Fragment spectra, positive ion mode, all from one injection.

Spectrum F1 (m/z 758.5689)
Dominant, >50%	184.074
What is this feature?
Probably PC 34:2, C42H80NO8P, as [M+H]+. Estimated probability 0.88.
Fragment ions: 184.074: C5H15NO4P+

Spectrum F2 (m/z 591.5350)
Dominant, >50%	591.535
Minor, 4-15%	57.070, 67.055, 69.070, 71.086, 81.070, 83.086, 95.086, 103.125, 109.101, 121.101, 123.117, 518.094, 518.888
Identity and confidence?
Ion formula probably C38H71O4+.
Fragment ions: 591.535: C38H71O4+ (precursor) | 123.117: C9H15+ | 121.101: C9H13+ | 109.101: C8H13+ | 95.086: C7H11+ | 83.086: C6H11+ | 81.070: C6H9+ | 71.086: C5H11+ | 69.070: C5H9+ | 67.055: C5H7+ | 57.070: C4H9+

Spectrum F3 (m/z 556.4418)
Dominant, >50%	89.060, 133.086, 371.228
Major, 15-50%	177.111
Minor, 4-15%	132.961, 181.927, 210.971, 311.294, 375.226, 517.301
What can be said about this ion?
Likely Octaethylene glycol monododecyl ether, CCCCCCCCCCCCOCCOCCOCCOCCOCCOCCOCCOCCO or a close isomer (C28H58O9, [M+NH4]+). Class: Organooxygen compounds. Estimated probability 0.74.
Fragment ions: 371.228: C16H35O9+ | 177.111: C8H17O4+ | 133.086: C6H13O3+ | 89.060: C4H9O2+
Chance of each structure for C28H58O9 [M+NH4]+: 74% Octaethylene glycol monododecyl ether, CCCCCCCCCCCCOCCOCCOCCOCCOCCOCCOCCOCCO | 26% something else

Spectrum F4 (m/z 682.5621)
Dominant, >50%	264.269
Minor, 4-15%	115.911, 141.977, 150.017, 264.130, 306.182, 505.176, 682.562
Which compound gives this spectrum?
Probably HexCer 34:1;O2, C40H77NO8, as [M+H-H2O]+. Estimated probability 0.72.
Fragment ions: 682.562: C40H76NO7+ (precursor) | 264.269: C18H34N+ | 141.977: C4NO5+

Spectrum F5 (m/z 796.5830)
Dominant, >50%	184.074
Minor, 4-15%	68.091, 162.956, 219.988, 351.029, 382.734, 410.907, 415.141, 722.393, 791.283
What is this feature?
Ion formula probably C45H83NO8P+. A better scan would help confirm this. Estimated probability 0.61.
Fragment ions: 184.074: C5H15NO4P+

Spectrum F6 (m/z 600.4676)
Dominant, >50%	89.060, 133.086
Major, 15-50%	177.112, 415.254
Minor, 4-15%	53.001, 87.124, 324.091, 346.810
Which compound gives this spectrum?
Likely Polidocanol, CCCCCCCCCCCCOCCOCCOCCOCCOCCOCCOCCOCCOCCO or a close isomer (C30H62O10, [M+NH4]+). Class: Organooxygen compounds. Estimated probability 0.84.
Fragment ions: 415.254: C18H39O10+ | 177.112: C8H17O4+ | 133.086: C6H13O3+ | 89.060: C4H9O2+
Chance of each structure for C30H62O10 [M+NH4]+: 84% Polidocanol, CCCCCCCCCCCCOCCOCCOCCOCCOCCOCCOCCOCCOCCO | 16% something else

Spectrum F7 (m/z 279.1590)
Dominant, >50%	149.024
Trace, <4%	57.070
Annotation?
Tentatively MEHP, CCCCC(CC)COC(=O)c1ccccc1C(=O)O (C16H22O4, [M+H]+). Class: Benzene and substituted derivatives. Estimated probability 0.66.
Fragment ions: 149.024: C8H5O3+
Chance of each structure for C16H22O4 [M+H]+: 66% MEHP, CCCCC(CC)COC(=O)c1ccccc1C(=O)O | 4% Octyl hydrogen phthalate, CCCCCCCCOC(=O)c1ccccc1C(=O)O | 30% something else

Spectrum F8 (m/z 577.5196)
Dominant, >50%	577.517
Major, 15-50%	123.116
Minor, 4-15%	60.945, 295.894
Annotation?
Ion formula probably C37H69O4+.

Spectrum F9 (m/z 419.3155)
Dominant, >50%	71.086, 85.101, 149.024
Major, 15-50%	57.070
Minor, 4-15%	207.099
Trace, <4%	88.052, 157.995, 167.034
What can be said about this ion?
Formula candidates: C26H43O4+ 0.88. If right, neutral C26H42O4, [M+H]+. If C26H43O4+: assigned ions: 149.024 C8H5O3+, 85.101 C6H13+, 71.086 C5H11+, 57.070 C4H9+. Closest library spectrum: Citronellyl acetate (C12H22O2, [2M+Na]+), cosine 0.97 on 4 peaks; too weak to name it.

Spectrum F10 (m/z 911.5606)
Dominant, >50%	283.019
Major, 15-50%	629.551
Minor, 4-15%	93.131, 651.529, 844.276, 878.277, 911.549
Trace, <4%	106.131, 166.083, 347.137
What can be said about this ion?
Probably PI 38:3, C47H85O13P, as [M+Na]+. This ion alone may not settle the call. Estimated probability 0.89.
Fragment ions: 629.551: C41H73O4+ | 283.019: C6H13NaO9P+

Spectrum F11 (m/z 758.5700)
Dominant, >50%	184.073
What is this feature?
Ion C42H81NO8P+, likely [M+H]+ of C42H80NO8P; structure open. Class: Glycerophospholipids. Estimated probability 0.89.
Fragment ions: 184.073: C5H15NO4P+

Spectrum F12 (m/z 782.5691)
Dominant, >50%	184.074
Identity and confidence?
Ion C44H81NO8P+, likely [M+H]+ of C44H80NO8P; structure open. Class: Glycerophospholipids. Estimated probability 0.90.
Fragment ions: 184.074: C5H15NO4P+

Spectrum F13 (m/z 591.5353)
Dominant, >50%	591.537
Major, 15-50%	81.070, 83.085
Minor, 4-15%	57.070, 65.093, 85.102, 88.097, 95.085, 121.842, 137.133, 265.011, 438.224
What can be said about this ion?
Ion formula probably C38H71O4+. Class: Glycerolipids. Estimated probability 0.80.
Fragment ions: 591.537: C38H71O4+ (precursor) | 137.133: C10H17+ | 95.085: C7H11+ | 85.102: C6H13+ | 83.085: C6H11+ | 81.070: C6H9+ | 57.070: C4H9+

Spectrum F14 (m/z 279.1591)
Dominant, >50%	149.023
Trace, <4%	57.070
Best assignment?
Tentatively Dibutyl phthalate, CCCCOC(=O)c1ccccc1C(=O)OCCCC or a related isomer (C16H22O4, [M+H]+). Class: Benzene and substituted derivatives. Estimated probability 0.52.
Fragment ions: 149.023: C8H5O3+
Chance of each structure for C16H22O4 [M+H]+: 41% Dibutyl phthalate, CCCCOC(=O)c1ccccc1C(=O)OCCCC | 11% Octyl hydrogen phthalate, CCCCCCCCOC(=O)c1ccccc1C(=O)O | 7% Butyl isobutyl phthalate, CCCCOC(=O)c1ccccc1C(=O)OCC(C)C | 6% Diisobutyl phthalate, CC(C)COC(=O)c1ccccc1C(=O)OCC(C)C | 35% something else

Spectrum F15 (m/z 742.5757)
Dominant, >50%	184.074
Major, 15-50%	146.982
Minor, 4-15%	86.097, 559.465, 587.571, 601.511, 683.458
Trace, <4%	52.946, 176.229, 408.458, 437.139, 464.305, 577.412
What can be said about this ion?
Ion C42H81NO7P+, likely [M+H]+ of C42H80NO7P; structure open. Estimated probability 0.80.
Fragment ions: 184.074: C5H15NO4P+ | 86.097: C5H12N+

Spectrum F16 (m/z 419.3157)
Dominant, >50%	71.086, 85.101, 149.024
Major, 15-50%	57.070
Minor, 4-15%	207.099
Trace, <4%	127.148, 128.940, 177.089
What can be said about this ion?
Formula candidates: C26H43O4+ 0.90. If right, neutral C26H42O4, [M+H]+. If C26H43O4+: assigned ions: 149.024 C8H5O3+, 85.101 C6H13+, 71.086 C5H11+, 57.070 C4H9+. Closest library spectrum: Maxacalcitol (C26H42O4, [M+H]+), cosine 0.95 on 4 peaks; too weak to name it.

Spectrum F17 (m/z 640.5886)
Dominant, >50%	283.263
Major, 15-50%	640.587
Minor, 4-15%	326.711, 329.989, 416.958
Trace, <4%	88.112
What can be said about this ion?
Ion formula probably C39H78NO5+. Estimated probability 0.88.
Fragment ions: 640.587: C39H78NO5+ (precursor) | 283.263: C18H35O2+

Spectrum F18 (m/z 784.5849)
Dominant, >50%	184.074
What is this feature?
Probably PC 36:3, C44H82NO8P, as [M+H]+. Estimated probability 0.79.
Fragment ions: 184.074: C5H15NO4P+

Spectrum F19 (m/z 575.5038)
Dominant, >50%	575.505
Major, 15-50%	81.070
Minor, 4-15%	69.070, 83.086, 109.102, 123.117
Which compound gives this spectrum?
Ion formula probably C37H67O4+. Class: Glycerolipids. Estimated probability 0.53.
Fragment ions: 575.505: C37H67O4+ (precursor) | 123.117: C9H15+ | 109.102: C8H13+ | 83.086: C6H11+ | 81.070: C6H9+ | 69.070: C5H9+

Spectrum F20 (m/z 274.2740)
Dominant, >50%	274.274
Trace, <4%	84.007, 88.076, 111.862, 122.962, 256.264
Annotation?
Ion formula C16H36NO2+; adduct and structure open.

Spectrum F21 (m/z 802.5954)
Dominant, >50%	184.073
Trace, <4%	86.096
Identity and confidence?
Probably PC 36:2;O, C44H84NO9P, as [M+H]+. Estimated probability 0.83.
Fragment ions: 184.073: C5H15NO4P+

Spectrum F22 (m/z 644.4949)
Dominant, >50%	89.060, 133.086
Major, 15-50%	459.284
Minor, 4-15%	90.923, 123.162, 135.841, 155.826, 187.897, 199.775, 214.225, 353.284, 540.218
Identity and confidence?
Ion formula probably C32H70NO11+. This spectrum alone may not be enough to confirm it. Estimated probability 0.74.
Fragment ions: 353.284: C25H37O+ | 133.086: C6H13O3+ | 89.060: C4H9O2+
Chance of each structure for C32H66O11 [M+NH4]+: 36% CCCCCCCCCCCCOCCOCCOCCOCCOCCOCCOCCOCCOCCOCCO | 64% something else

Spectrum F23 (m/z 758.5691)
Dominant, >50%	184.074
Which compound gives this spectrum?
Probably PC 34:2, C42H80NO8P, as [M+H]+. Estimated probability 0.88.
Fragment ions: 184.074: C5H15NO4P+

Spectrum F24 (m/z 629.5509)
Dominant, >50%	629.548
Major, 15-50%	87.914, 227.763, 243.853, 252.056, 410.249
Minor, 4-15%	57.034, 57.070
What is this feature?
Ion formula probably C41H73O4+. A better scan would help confirm this.

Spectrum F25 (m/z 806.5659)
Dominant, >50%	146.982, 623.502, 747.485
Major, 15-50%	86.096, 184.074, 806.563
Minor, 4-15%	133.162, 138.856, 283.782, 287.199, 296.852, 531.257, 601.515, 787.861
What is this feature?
Probably PC 36:3, C44H82NO8P, as [M+Na]+. Estimated probability 0.83.
Fragment ions: 806.563: C44H82NNaO8P+ (precursor) | 601.515: C37H70NaO4+ | 287.199: C17H28NaO2+ | 146.982: C2H5NaO4P+ | 86.096: C5H12N+

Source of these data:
Species: Homo sapiens
Acquired on: Thermo Q Exactive Orbitrap
Study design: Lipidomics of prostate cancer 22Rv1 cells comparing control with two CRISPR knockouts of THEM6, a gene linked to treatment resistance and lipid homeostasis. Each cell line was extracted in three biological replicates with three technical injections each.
Sample: material: prostate cancer cells; genotype: THEM6 knockout 1 (CRISPR); extract: butanol-methanol 1:1; strain: 22Rv1; chromatography: Reversed phase; Acquity CSH C18 (100 x 2.1mm, 1.7um)
Study: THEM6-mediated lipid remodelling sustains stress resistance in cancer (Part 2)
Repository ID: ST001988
